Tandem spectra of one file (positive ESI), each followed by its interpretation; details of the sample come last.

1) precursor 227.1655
99.0447:245 <C5H7O2+>
99.0806:164 <C6H11O+>
109.1018:782 <C8H13+>
123.0818:308 <C8H11O+>
127.1131:666 <C8H15O+>
133.1027:214
149.1331:167 <C11H17+ loss of C2H6O3>
151.1128:751 <C10H15O+ loss of C3H8O2>
167.1440:140 <C11H19O+ loss of C2H4O2>
169.1228:208 <C10H17O2+ loss of C3H6O>
191.1446:319 <C13H19O+ loss of 2 H2O>
209.1559:999
210.1598:143
227.1663:150 <C13H23O3+ (precursor)>
Call: Likely formula C13H22O3 ([M+H]+, ion C13H23O3+). Confidence 0.90. RT 3.0 min.
Ranked candidates for C13H22O3 [M+H]+: 0.19 6,6-dimethyl-2,5,10-undecanetrione, CC(=O)CCCC(C)(C)C(=O)CCC(C)=O | 0.81 not listed

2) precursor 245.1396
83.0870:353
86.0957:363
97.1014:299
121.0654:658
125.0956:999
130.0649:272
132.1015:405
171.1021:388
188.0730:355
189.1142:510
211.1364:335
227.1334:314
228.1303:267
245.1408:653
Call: Mass differences fit C6H10O5 to 83.0870. Small ions: 130.0649 C9H8N+, 97.1014 C7H13+, 86.0957 C5H12N+. Possible markers: 130.0649 (indole methylene), 86.0957 (leucine or isoleucine immonium). No confident formula. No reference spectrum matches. RT 3.0 min.

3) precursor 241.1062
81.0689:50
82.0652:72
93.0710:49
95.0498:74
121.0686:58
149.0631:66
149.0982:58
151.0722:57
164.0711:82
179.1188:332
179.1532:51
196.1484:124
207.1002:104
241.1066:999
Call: Small ions: 95.0498 C6H7O+, 93.0710 C7H9+, 82.0652 C5H8N+. No confident formula. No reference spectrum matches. RT 3.0 min.

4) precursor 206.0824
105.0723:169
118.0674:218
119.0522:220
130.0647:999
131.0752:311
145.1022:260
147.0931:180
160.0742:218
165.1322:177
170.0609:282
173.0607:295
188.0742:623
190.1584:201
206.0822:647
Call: Likely formula C11H11NO3 ([M+H]+, ion C11H12NO3+). RT 3.0 min.

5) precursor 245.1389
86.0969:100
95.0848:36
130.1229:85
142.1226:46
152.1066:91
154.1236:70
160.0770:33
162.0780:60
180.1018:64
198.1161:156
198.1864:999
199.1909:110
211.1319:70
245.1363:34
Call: The ion is C12H21O5+. This scan alone may not settle the call. Some main peaks are unassigned, so the spectrum may be mixed. RT 3.0 min.

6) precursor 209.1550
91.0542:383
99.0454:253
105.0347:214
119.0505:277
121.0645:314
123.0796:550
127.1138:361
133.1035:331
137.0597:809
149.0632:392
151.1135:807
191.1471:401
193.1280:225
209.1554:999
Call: The ion is C13H21O2+. RT 3.0 min.

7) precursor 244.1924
82.0662:45 <C5H8N+>
95.0863:47 <C7H11+>
96.0812:40 <C6H10N+>
125.0612:47
128.1078:63 <C7H14NO+>
130.1226:112 <C7H16NO+>
152.0731:53
180.1750:48 <C12H22N+ loss of CH2O2 + H2O>
198.1153:108
198.1871:999 <C12H24NO+ loss of CH2O2>
199.1913:65
207.1406:53
209.1591:39
244.1941:225 <C13H26NO3+ (precursor)>
Call: Likely formula C13H25NO3 ([M+H]+, ion C13H26NO3+). Likely class: Carboxylic acids and derivatives. Confidence 0.79. RT 3.0 min.

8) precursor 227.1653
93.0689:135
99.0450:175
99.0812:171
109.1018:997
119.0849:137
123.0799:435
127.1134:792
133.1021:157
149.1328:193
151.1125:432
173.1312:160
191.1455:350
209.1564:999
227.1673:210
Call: The ion is C13H23O3+. This scan alone may not settle the call. RT 3.0 min.

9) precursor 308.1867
93.0658:113
95.0856:117 <C7H11+>
121.0648:999 <C8H9O+>
122.0616:105
127.0775:114
135.0899:107
137.0473:838 <C7H7NO2+•>
148.0762:367 <C9H10NO+>
153.0427:202 <C7H7NO3+•>
194.0820:392 <C10H12NO3+>
227.0613:125
243.1880:109
289.1292:117
306.1398:119
Call: Ion formula probably C17H26NO4+. Confidence 0.83. RT 3.0 min.

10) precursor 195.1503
79.0549:57 <C6H7+>
82.0649:106 <C5H8N+>
91.0560:52
114.0908:163 <C6H12NO+ loss of C5H7N>
123.0452:52
132.0807:59 <C9H10N+ loss of C2H9NO>
136.1158:170
150.0915:944 <C9H12NO+ loss of C2H7N>
151.0881:58 <C8H11N2O+ loss of C3H8>
153.0937:50
168.1015:476
169.1105:72
178.1243:55 <C11H16NO+ loss of NH3>
195.1501:999 <C11H19N2O+ (precursor)>
Call: Ion formula probably C11H19N2O+. Confidence 0.81. RT 3.0 min.

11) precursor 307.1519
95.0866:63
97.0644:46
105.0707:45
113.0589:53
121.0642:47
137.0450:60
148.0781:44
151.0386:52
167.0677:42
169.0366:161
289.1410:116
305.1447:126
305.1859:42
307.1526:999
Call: Ion formula probably C15H24NaO5+. This scan alone may not settle the call. RT 3.1 min.

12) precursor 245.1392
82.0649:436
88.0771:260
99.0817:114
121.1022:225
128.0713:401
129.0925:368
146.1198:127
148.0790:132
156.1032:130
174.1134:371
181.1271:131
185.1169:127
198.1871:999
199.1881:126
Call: Ion formula probably C12H21O5+. This scan alone may not settle the call. Some main peaks are unassigned, so the spectrum may be mixed. RT 3.1 min.

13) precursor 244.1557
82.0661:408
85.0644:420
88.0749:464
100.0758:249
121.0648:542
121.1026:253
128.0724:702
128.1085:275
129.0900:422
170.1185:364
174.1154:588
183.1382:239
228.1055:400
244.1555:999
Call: Ion formula probably C12H22NO4+. RT 3.1 min.

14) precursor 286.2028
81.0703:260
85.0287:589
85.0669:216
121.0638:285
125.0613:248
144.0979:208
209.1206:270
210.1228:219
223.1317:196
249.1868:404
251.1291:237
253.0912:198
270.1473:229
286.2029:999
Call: Ion formula probably C15H28NO4+. RT 3.1 min.

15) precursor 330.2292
81.0714:54
85.0288:70 <C4H5O2+>
86.0969:50 <C5H12N+>
109.1012:374 <C8H13+>
120.0801:69
127.1120:271 <C8H15O+>
149.0583:88
228.1279:48
241.0988:55
253.1465:42
271.1584:65
283.1144:100
301.1205:63
330.2303:999 <C17H32NO5+ (precursor)>
Call: Likely formula C17H31NO5 ([M+H]+, ion C17H32NO5+). Confidence 0.76. RT 3.1 min.

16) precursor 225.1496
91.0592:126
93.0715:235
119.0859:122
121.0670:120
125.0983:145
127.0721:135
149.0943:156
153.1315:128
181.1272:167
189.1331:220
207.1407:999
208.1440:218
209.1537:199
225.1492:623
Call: Ion formula probably C13H21O3+. RT 3.1 min.

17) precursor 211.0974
77.0384:45 <C6H5+ phenyl>
105.0338:706 <C7H5O+ benzoyl>
106.0372:59
149.0608:999 <C9H9O2+ loss of C2H6O2>
150.0639:112
Call: Likely 2-(2-Hydroxyethoxy)ethyl benzoate, O=C(OCCOCCO)c1ccccc1 (C11H14O4, [M+H]+). Likely class: Benzene and substituted derivatives. Confidence 0.76. RT 3.1 min.
Ranked candidates for C11H14O4 [M+H]+: 0.76 2-(2-Hydroxyethoxy)ethyl benzoate, O=C(OCCOCCO)c1ccccc1 | 0.24 not listed

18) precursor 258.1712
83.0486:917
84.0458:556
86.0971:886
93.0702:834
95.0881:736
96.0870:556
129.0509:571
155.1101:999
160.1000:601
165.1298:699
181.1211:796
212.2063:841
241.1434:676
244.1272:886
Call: Ion formula probably C13H24NO4+. RT 3.2 min.

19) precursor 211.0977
77.0400:48
105.0339:719 <C7H5O+ benzoyl>
106.0370:54
149.0606:999 <C9H9O2+ loss of C2H6O2>
150.0630:100
Call: Likely 2-(2-Hydroxyethoxy)ethyl benzoate, O=C(OCCOCCO)c1ccccc1 (C11H14O4, [M+H]+). Likely class: Benzene and substituted derivatives. Confidence 0.75. RT 3.2 min.
Ranked candidates for C11H14O4 [M+H]+: 0.75 2-(2-Hydroxyethoxy)ethyl benzoate, O=C(OCCOCCO)c1ccccc1 | 0.25 not listed

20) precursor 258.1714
82.0650:224 <C5H8N+>
83.0498:106 <C5H7O+>
85.0648:535 <C5H9O+>
102.0921:256 <C5H12NO+>
120.0806:271 <C8H10N+>
128.0717:296 <C6H10NO2+>
128.1075:260 <C7H14NO+>
129.0918:107 <C7H13O2+>
133.0320:100
164.0719:213
174.1134:999 <C8H16NO3+ loss of C5H8O>
212.1290:78 <C11H18NO3+ loss of C2H6O>
214.0911:145
258.1732:338 <C13H24NO4+ (precursor)>
Call: Likely formula C13H23NO4 ([M+H]+, ion C13H24NO4+). This scan alone may not settle the call. Confidence 0.75. RT 3.3 min.

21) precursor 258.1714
82.0649:255 <C5H8N+>
83.0488:93 <C5H7O+>
85.0648:395 <C5H9O+>
100.0772:73
102.0913:302 <C5H12NO+>
128.0708:376 <C6H10NO2+>
128.1074:254 <C7H14NO+>
129.0909:124 <C7H13O2+>
133.0336:74
146.1190:138 <C7H16NO2+>
164.0719:83
174.1133:999 <C8H16NO3+ loss of C5H8O>
175.1174:133
258.1716:382 <C13H24NO4+ (precursor)>
Call: Ion formula probably C13H24NO4+. May be an in-source fragment. Confidence 0.67. RT 3.3 min.

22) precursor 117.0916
75.0426:134
81.0722:186
82.0256:177
87.0449:229 <C4H7O2+ loss of C2H6>
89.0603:999 <C4H9O2+ loss of C2H4>
90.0567:134
97.9333:81
99.0811:177 <C6H11O+ loss of H2O>
105.0399:148
117.0912:612 <C6H13O2+ (precursor)>
Call: Likely formula C6H12O2 ([M+H]+, ion C6H13O2+). This scan alone may not settle the call. Confidence 0.93. RT 3.3 min.
Ranked candidates for C6H12O2 [M+H]+: 0.25 hexanoate, CCCCCC(=O)O | 0.09 2-Methylvaleric Acid, CCCC(C)C(=O)O | 0.06 CCC(C)CC(=O)O | 0.05 2-ethylbutyric acid, CCC(CC)C(=O)O | 0.05 4-Methylvaleric acid, CC(C)CCC(=O)O | 0.50 not listed

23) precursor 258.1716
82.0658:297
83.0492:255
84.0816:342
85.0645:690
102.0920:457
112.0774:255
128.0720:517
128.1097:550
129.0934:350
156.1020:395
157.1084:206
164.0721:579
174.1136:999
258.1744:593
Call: Formula candidates: C13H24NO4+, score 0.56. Under C13H24NO4+: fragments: 174.1136 C8H16NO3+, 156.1020 C8H14NO2+, 128.0720 C6H10NO2+, 102.0920 C5H12NO+, 85.0645 C5H9O+, 84.0816 C5H10N+, 83.0492 C5H7O+, 82.0658 C5H8N+. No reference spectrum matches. RT 3.3 min.

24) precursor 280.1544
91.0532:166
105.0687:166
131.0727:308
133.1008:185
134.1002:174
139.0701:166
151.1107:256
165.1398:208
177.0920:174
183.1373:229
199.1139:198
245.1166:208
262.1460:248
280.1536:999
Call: Ion formula probably C13H23NNaO4+. Another ion of the same compound would help confirm this. RT 3.3 min.

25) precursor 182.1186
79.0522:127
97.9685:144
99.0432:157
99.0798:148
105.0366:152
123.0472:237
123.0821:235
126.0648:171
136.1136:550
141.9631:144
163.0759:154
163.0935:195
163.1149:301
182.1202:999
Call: Mass differences fit CH2O2 to 136.1136. No confident formula. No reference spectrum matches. RT 3.3 min.

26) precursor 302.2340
82.0653:96 <C5H8N+>
85.0285:675 <C4H5O2+>
85.0655:63 <C5H9O+>
86.0310:42
102.0924:39 <C5H12NO+>
156.1026:418 <C8H14NO2+>
157.1057:43
174.1116:47
185.1201:41
220.1545:86 <C10H22NO4+ loss of C6H10>
243.1612:256 <C13H23O4+ loss of C3H9N>
258.1718:227 <C13H24NO4+ loss of C3H8>
286.2024:48 <C15H28NO4+ loss of CH4>
302.2345:999 <C16H32NO4+ (precursor)>
Call: Likely formula C16H31NO4 ([M+H]+, ion C16H32NO4+). Likely class: Fatty Acyls. Confidence 0.77. RT 3.3 min.

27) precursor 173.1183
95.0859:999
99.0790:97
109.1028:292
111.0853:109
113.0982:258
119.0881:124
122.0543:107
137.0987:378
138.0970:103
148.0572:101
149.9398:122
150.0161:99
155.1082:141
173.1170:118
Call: The ion is C9H17O3+. RT 3.3 min.

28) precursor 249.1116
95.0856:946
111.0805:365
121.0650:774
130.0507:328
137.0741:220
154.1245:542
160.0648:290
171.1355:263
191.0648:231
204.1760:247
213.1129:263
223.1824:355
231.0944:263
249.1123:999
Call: Ion formula probably C12H18NaO4+. This scan alone may not settle the call. RT 3.3 min.

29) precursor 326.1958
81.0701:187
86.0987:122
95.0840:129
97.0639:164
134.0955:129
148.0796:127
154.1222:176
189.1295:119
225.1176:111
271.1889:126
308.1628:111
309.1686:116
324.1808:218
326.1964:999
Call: Ion formula probably C15H29NNaO5+. Another ion of the same compound would help confirm this. RT 3.3 min.

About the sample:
Organism or sample type: Homo sapiens
Instrument: maXis
Preparation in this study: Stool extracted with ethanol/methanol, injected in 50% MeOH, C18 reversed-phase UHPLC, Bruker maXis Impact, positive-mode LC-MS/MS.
This injection: material: stool; extract: ethanol extraction; recent antibiotic use: <6 months; clinical group: rotavirus vaccine non-responder
Study: CMI - UVA Fecal Metabolomics 10.11.2018
